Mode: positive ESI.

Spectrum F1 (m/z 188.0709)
170.060 → 100
188.073 → 87 (precursor)
84.081 → 55 (C5H10N+)
146.060 → 49
142.068 → 38 (C7H12NS+)
123.080 → 32 (C8H11O+)
171.064 → 16
86.990 → 12 (C3H3OS+)
95.085 → 12 (C7H11+)
144.081 → 12
84.045 → 11 (C4H6NO+)
86.097 → 11 (C5H12N+)
88.022 → 10 (C3H6NS+)
58.995 → 10 (C2H3S+)
128.071 → 10 (C6H10NO2+)
118.065 → 10 (C8H8N+)
105.000 → 9 (C3H5O2S+)
81.070 → 9 (C6H9+)
Call: C8H14NO2S+; most likely C8H13NO2S as [M+H]+. No structure assigned. Class: Carboxylic acids and derivatives. RT = 1.5 min

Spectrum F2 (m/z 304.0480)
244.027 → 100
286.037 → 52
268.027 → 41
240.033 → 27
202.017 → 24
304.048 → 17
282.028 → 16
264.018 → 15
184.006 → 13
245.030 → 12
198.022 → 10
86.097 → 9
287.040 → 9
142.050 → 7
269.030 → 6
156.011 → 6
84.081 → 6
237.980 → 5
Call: Losses from the precursor: H2O to 286.037, 2 H2O to 268.027, C2H4O2 to 244.027, CH2O2 + H2O to 240.033. Tentative formulas, best first: C11H14NO7S+ (83% of fragment height). The first would be C11H13NO7S as [M+H]+. If C11H14NO7S+: fragments: 286.037 C11H12NO6S+, 268.027 C11H10NO5S+, 264.018 C8H10NO7S+, 244.027 C9H10NO5S+, 240.033 C10H10NO4S+, 202.017 C7H8NO4S+, 198.022 C8H8NO3S+, 184.006 C7H6NO3S+, 156.011 C6H6NO2S+, 142.050 C6H8NO3+, 84.081 C5H10N+. RT = 1.6 min

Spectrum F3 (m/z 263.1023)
123.117 → 100
70.029 → 84 (C3H4NO+)
189.102 → 45 (C11H13N2O+)
217.097 → 33 (C12H13N2O2+)
70.065 → 24 (C4H8N+)
172.076 → 22 (C11H10NO+)
245.092 → 19 (C13H13N2O3+)
239.023 → 17
124.120 → 13
169.122 → 12
125.060 → 12 (C7H9O2+)
120.081 → 12 (C8H10N+)
189.076 → 11
188.071 → 11 (C11H10NO2+)
84.081 → 10 (C5H10N+)
146.096 → 10 (C10H12N+)
109.101 → 10
205.052 → 9
Call: Tentative composition C13H15N2O4+. RT = 1.5 min

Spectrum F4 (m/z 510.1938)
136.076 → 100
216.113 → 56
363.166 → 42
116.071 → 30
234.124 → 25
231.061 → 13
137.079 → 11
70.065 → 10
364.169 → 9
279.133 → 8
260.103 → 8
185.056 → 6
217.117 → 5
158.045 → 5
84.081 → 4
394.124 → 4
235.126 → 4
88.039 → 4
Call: Fragments with one fitting formula: 116.071 C5H10NO2+, 70.065 C4H8N+. RT = 1.5 min

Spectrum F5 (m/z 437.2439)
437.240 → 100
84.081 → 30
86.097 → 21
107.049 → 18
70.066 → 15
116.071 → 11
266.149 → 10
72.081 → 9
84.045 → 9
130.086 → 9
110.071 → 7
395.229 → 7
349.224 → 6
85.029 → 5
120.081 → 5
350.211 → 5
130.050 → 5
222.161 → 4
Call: Fragments with one fitting formula: 130.050 C5H8NO3+, 120.081 C8H10N+, 116.071 C5H10NO2+, 86.097 C5H12N+, 85.029 C4H5O2+, 84.081 C5H10N+, 84.045 C4H6NO+, 72.081 C4H10N+, 70.066 C4H8N+. Tentative formulas, best first: C26H33N2O4+ (91% of fragment height). RT = 1.4 min

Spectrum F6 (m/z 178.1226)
178.123 → 100 (precursor)
119.049 → 47 (C8H7O+)
58.066 → 19 (C3H8N+)
91.054 → 11 (C7H7+)
120.052 → 4
145.028 → 4
128.951 → 2
59.073 → 2
117.033 → 1
146.961 → 1
161.060 → 1
147.044 → 1
Call: The ion is C11H16NO+. This scan alone may not settle the call. RT = 1.5 min.
Candidates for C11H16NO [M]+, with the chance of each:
  (2-formylphenyl)methyl-trimethylazanium, C[N+](C)(C)Cc1ccccc1C=O, p=0.34
  (3-formylphenyl)methyl-trimethylazanium, C[N+](C)(C)Cc1cccc(C=O)c1, p=0.17
  trimethyl(phenacyl)azanium, C[N+](C)(C)CC(=O)c1ccccc1, p=0.07
  (4-formylphenyl)methyl-trimethylazanium, C[N+](C)(C)Cc1ccc(C=O)cc1, p=0.05
  not listed, p=0.37

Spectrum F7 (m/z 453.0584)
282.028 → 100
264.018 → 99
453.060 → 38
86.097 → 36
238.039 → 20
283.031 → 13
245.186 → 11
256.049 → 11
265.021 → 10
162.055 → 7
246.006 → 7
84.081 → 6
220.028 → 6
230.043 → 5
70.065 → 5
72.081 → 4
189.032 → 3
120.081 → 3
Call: Fragments with one fitting formula: 86.097 C5H12N+, 84.081 C5H10N+, 70.065 C4H8N+. Tentative formulas, best first: C18H17N2O10S+ (93% of fragment height). RT = 1.6 min

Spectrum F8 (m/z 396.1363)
120.081 → 100 (C8H10N+)
166.086 → 59 (C9H12NO2+)
185.056 → 47 (C7H9N2O4+)
231.061 → 34 (C8H11N2O6+)
70.029 → 33 (C3H4NO+)
88.039 → 32 (C3H6NO2+)
84.081 → 31 (C5H10N+)
158.045 → 26 (C6H8NO4+)
70.065 → 24 (C4H8N+)
86.097 → 22 (C5H12N+)
235.107 → 22 (C12H15N2O3+)
123.044 → 19 (C7H7O2+)
281.112 → 18 (C13H17N2O5+)
203.066 → 17 (C7H11N2O5+)
177.055 → 17 (C10H9O3+)
72.081 → 17 (C4H10N+)
110.071 → 15 (C5H8N3+)
116.071 → 13 (C5H10NO2+)
Call: [M+H]+ of C17H21N3O8; a weak lead is Asp-Asp-Phe, NC(CC(=O)O)C(=O)NC(CC(=O)O)C(=O)NC(Cc1ccccc1)C(=O)O or something close to it. RT = 1.6 min.
Candidates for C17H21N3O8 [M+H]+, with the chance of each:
  NC(CC(=O)NC(CC(=O)O)C(=O)NC(Cc1ccccc1)C(=O)O)C(=O)O, p=0.20
  Asp-Asp-Phe, NC(CC(=O)O)C(=O)NC(CC(=O)O)C(=O)NC(Cc1ccccc1)C(=O)O, p=0.16
  not listed, p=0.64

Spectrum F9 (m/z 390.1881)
149.023 → 100 (C8H5O3+)
102.055 → 90 (C4H8NO2+)
86.097 → 66 (C5H12N+)
126.055 → 42 (C6H8NO2+)
72.081 → 41 (C4H10N+)
355.187 → 40
116.071 → 38 (C5H10NO2+)
84.081 → 38 (C5H10N+)
183.113 → 37 (C9H15N2O2+)
307.164 → 37
229.118 → 34 (C10H17N2O4+)
263.102 → 34 (C13H15N2O4+)
84.044 → 31 (C4H6NO+)
70.066 → 31 (C4H8N+)
74.060 → 26 (C3H8NO+)
230.140 → 26 (C11H20NO4+)
130.050 → 24 (C5H8NO3+)
231.097 → 20 (C9H15N2O5+)
Call: [M+H]+ of C16H27N3O8; a weak lead is Leu-Glu-Glu, CC(C)CC(N)C(=O)NC(CCC(=O)O)C(=O)NC(CCC(=O)O)C(=O)O or something close to it. RT = 1.5 min.
Candidates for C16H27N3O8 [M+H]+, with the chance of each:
  Leu-Glu-Glu, CC(C)CC(N)C(=O)NC(CCC(=O)O)C(=O)NC(CCC(=O)O)C(=O)O, p=0.10
  Glu-Leu-Glu, CC(C)CC(NC(=O)C(N)CCC(=O)O)C(=O)NC(CCC(=O)O)C(=O)O, p=0.03
  Ile-Glu-Glu, CCC(C)C(N)C(=O)NC(CCC(=O)O)C(=O)NC(CCC(=O)O)C(=O)O, p=0.03
  not listed, p=0.84

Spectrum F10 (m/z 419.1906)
419.190 → 100 (precursor)
86.097 → 87 (C5H12N+)
151.039 → 52 (C8H7O3+)
70.065 → 47 (C4H8N+)
84.081 → 44 (C5H10N+)
322.137 → 38 (C13H21N3NaO5+)
116.071 → 25 (C5H10NO2+)
72.081 → 24 (C4H10N+)
84.045 → 24 (C4H6NO+)
110.072 → 20 (C5H8N3+)
162.055 → 18 (C9H8NO2+)
102.055 → 15 (C4H8NO2+)
130.049 → 15 (C5H8NO3+)
225.085 → 14 (C8H14N2NaO4+)
130.086 → 13 (C6H12NO2+)
74.060 → 11 (C3H8NO+)
265.155 → 11
129.102 → 10 (C6H13N2O+)
Call: C18H28N4NaO6+; most likely C18H28N4O6 as [M+Na]+. No structure assigned. Class: Polypeptides. RT = 1.5 min

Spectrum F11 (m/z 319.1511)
277.129 → 100 (C13H17N4O3+)
319.151 → 75 (precursor)
302.124 → 55 (C14H16N5O3+)
259.119 → 21 (C13H15N4O2+)
278.132 → 17
303.127 → 10
231.076 → 10 (C12H11N2O3+)
233.140 → 7 (C12H17N4O+)
284.114 → 5 (C14H14N5O2+)
86.097 → 4 (C5H12N+)
132.044 → 3
70.065 → 3
173.128 → 3
111.055 → 3
260.124 → 3
187.087 → 2
60.056 → 2
84.081 → 2
Call: Tentative composition C14H19N6O3+. This scan alone may not settle the call. RT = 1.6 min

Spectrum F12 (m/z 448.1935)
259.119 → 100
448.194 → 83 (precursor)
302.123 → 44 (C14H16N5O3+)
260.122 → 18
406.172 → 17 (C18H24N5O6+)
301.140 → 14
352.148 → 13 (C14H20N6O5+•)
86.097 → 12 (C5H12N+)
235.105 → 10
308.121 → 9
284.114 → 8
303.127 → 7
138.053 → 7
405.174 → 6
70.065 → 6 (C4H8N+)
230.093 → 5 (C12H12N3O2+)
132.044 → 5 (C8H6NO+)
72.081 → 5 (C4H10N+)
Call: Tentatively NC1=NC2NCC(CNc3ccc(C(=O)NC(CCC(=O)O)C(=O)O)cc3)NC2C(=O)N1 (C19H25N7O6, [M+H]+). Class: Carboxylic acids and derivatives. RT = 1.6 min.
Candidates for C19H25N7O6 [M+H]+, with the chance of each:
  NC1=NC2NCC(CNc3ccc(C(=O)NC(CCC(=O)O)C(=O)O)cc3)NC2C(=O)N1, p=0.56
  not listed, p=0.44

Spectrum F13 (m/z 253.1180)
162.055 → 100 (C9H8NO2+)
208.060 → 53 (C10H10NO4+)
190.050 → 40 (C10H8NO3+)
163.059 → 10
236.055 → 8
104.107 → 5
253.117 → 5 (precursor)
209.064 → 5
191.053 → 4
84.081 → 4 (C5H10N+)
190.123 → 3
86.097 → 3
70.066 → 3
140.034 → 3
136.076 → 2
176.034 → 2
208.097 → 2
Call: C12H17N2O4+; most likely C12H13NO4 as [M+NH4]+. No structure assigned. RT = 1.6 min

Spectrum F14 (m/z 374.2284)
86.097 → 100 (C5H12N+)
199.180 → 39 (C11H23N2O+)
227.175 → 16 (C12H23N2O2+)
261.144 → 12 (C11H21N2O5+)
148.060 → 9 (C5H10NO4+)
84.081 → 7 (C5H10N+)
200.184 → 5
70.065 → 5 (C4H8N+)
116.070 → 4 (C5H10NO2+)
129.102 → 4 (C6H13N2O+)
132.066 → 4 (C5H10NO3+)
87.100 → 4
72.081 → 4
102.055 → 3
130.050 → 3
228.179 → 3
84.044 → 2
69.070 → 2
Call: [M+H]+ of C17H31N3O6; a weak lead is Ile-Ile-Glu, CCC(C)C(N)C(=O)NC(C(=O)NC(CCC(=O)O)C(=O)O)C(C)CC or something close to it. RT = 1.5 min.
Candidates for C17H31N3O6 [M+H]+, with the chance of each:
  Ile-Ile-Glu, CCC(C)C(N)C(=O)NC(C(=O)NC(CCC(=O)O)C(=O)O)C(C)CC, p=0.16
  Leu-Leu-Glu, CC(C)CC(N)C(=O)NC(CC(C)C)C(=O)NC(CCC(=O)O)C(=O)O, p=0.10
  Ile-Leu-Glu, CCC(C)C(N)C(=O)NC(CC(C)C)C(=O)NC(CCC(=O)O)C(=O)O, p=0.07
  Leu-Ile-Glu, CCC(C)C(NC(=O)C(N)CC(C)C)C(=O)NC(CCC(=O)O)C(=O)O, p=0.05
  not listed, p=0.62

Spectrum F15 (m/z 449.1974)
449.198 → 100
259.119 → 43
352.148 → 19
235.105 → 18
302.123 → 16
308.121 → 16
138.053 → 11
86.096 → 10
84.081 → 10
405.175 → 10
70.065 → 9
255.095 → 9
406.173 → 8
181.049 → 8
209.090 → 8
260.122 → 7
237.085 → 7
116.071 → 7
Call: C19H26N7O6+; most likely C19H25N7O6 as [M+H]+. No structure assigned. Class: Carboxylic acids and derivatives. What was isolated is the M+1 isotope of that ion. RT = 1.5 min

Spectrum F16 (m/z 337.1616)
234.124 → 100 (C12H16N3O2+)
235.127 → 15
86.035 → 15
130.065 → 11 (C9H8N+)
84.081 → 5 (C5H10N+)
70.065 → 5 (C4H8N+)
60.056 → 4
86.096 → 3
252.134 → 3
120.081 → 3
72.081 → 3
146.060 → 2
123.079 → 2
260.103 → 2
Call: Tentative composition C14H21N6O4+. This ion alone may not settle the call. RT = 1.6 min

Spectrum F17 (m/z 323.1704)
278.114 → 100 (C13H16N3O4+)
84.081 → 96 (C5H10N+)
142.050 → 64 (C6H8NO3+)
86.096 → 61 (C5H12N+)
70.065 → 56 (C4H8N+)
60.056 → 46
144.081 → 42 (C10H10N+)
151.123 → 39 (C9H15N2+)
116.071 → 36 (C5H10NO2+)
84.044 → 35 (C4H6NO+)
72.081 → 34 (C4H10N+)
278.222 → 32
114.055 → 30 (C5H8NO2+)
260.103 → 30 (C13H14N3O3+)
177.054 → 25 (C10H9O3+)
129.102 → 21 (C6H13N2O+)
110.071 → 20 (C5H8N3+)
130.086 → 19 (C6H12NO2+)
Call: C15H23N4O4+; most likely C15H22N4O4 as [M+H]+. No structure assigned. This scan alone may not settle the call. RT = 1.5 min

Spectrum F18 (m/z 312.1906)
312.191 → 100 (precursor)
110.071 → 47 (C5H8N3+)
224.176 → 38 (C12H22N3O+)
152.082 → 30 (C7H10N3O+)
84.081 → 25 (C5H10N+)
266.186 → 22 (C14H24N3O2+)
270.181 → 20 (C13H24N3O3+)
156.077 → 14 (C6H10N3O2+)
70.065 → 14 (C4H8N+)
180.077 → 10 (C8H10N3O2+)
95.060 → 10 (C5H7N2+)
196.060 → 10 (C9H10NO4+)
116.071 → 9 (C5H10NO2+)
198.088 → 9 (C8H12N3O3+)
162.055 → 7 (C9H8NO2+)
294.181 → 7 (C15H24N3O3+)
86.096 → 6 (C5H12N+)
208.042 → 5
Call: Tentative composition C15H26N3O4+. RT = 1.5 min

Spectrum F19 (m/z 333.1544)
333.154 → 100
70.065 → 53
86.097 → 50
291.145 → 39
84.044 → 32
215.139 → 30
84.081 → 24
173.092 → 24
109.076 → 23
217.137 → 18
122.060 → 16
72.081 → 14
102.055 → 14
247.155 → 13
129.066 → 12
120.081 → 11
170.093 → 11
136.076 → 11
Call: Losses from the precursor: C2H2O to 291.145, C3H2O3 to 247.155. Fragments with one fitting formula: 129.066 C5H9N2O2+, 120.081 C8H10N+, 109.076 C6H9N2+, 102.055 C4H8NO2+, 86.097 C5H12N+, 84.081 C5H10N+, 84.044 C4H6NO+, 72.081 C4H10N+, 70.065 C4H8N+. RT = 1.5 min

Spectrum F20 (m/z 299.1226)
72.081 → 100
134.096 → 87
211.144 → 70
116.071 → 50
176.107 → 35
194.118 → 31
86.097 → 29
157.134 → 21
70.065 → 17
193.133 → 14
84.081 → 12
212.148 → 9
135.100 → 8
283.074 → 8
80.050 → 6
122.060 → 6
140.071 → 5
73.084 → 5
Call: Fragments with one fitting formula: 134.096 C9H12N+, 116.071 C5H10NO2+, 86.097 C5H12N+, 84.081 C5H10N+, 80.050 C5H6N+, 72.081 C4H10N+, 70.065 C4H8N+. Tentative formulas, best first: C13H19N2O6+ (88% of fragment height). RT = 1.6 min

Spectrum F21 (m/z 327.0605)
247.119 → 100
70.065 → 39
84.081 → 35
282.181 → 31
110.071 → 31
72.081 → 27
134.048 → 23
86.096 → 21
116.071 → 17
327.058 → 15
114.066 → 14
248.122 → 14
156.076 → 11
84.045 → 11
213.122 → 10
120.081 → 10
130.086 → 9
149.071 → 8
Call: Fragments with one fitting formula: 156.076 C6H10N3O2+, 120.081 C8H10N+, 116.071 C5H10NO2+, 86.096 C5H12N+, 84.081 C5H10N+, 84.045 C4H6NO+, 72.081 C4H10N+, 70.065 C4H8N+. RT = 1.5 min

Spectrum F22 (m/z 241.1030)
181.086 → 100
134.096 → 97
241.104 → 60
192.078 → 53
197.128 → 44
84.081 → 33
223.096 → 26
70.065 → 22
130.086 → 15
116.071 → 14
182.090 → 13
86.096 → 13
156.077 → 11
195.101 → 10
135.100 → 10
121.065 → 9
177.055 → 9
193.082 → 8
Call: Unassigned. RT = 1.5 min

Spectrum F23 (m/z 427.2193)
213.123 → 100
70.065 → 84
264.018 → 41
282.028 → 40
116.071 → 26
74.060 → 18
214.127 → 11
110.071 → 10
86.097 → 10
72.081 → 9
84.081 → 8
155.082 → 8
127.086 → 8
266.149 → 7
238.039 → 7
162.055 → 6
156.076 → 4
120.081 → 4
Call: Fragments with one fitting formula: 116.071 C5H10NO2+, 86.097 C5H12N+, 84.081 C5H10N+, 74.060 C3H8NO+, 72.081 C4H10N+, 70.065 C4H8N+. RT = 1.6 min

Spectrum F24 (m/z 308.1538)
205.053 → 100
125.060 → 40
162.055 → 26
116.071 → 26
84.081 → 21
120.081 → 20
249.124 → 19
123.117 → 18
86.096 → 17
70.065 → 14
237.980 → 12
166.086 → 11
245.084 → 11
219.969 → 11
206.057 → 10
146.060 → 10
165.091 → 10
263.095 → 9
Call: Fragments with one fitting formula: 123.117 C9H15+, 120.081 C8H10N+, 116.071 C5H10NO2+, 86.096 C5H12N+, 84.081 C5H10N+, 70.065 C4H8N+. RT = 1.6 min

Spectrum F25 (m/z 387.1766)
243.134 → 100 (C11H19N2O4+)
192.065 → 69 (C10H10NO3+)
86.097 → 53 (C5H12N+)
97.028 → 53 (C5H5O2+)
197.128 → 47 (C10H17N2O2+)
132.102 → 47 (C6H14NO2+)
84.081 → 32 (C5H10N+)
70.065 → 30 (C4H8N+)
72.081 → 29 (C4H10N+)
84.045 → 27 (C4H6NO+)
351.156 → 25 (C17H23N2O6+)
321.144 → 24 (C16H21N2O5+)
116.071 → 22 (C5H10NO2+)
244.137 → 13
164.070 → 13 (C9H10NO2+)
110.071 → 12
88.039 → 11 (C3H6NO2+)
177.055 → 11 (C10H9O3+)
Call: Tentative composition C17H27N2O8+. RT = 1.5 min

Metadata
Source: Mus musculus
Instrument: Q Exactive
Preparation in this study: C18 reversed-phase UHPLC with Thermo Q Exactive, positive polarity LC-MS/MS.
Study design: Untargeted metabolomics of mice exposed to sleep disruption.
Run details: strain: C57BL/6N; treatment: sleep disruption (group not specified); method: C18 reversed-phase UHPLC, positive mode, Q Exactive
Project: ONR MouseStudy
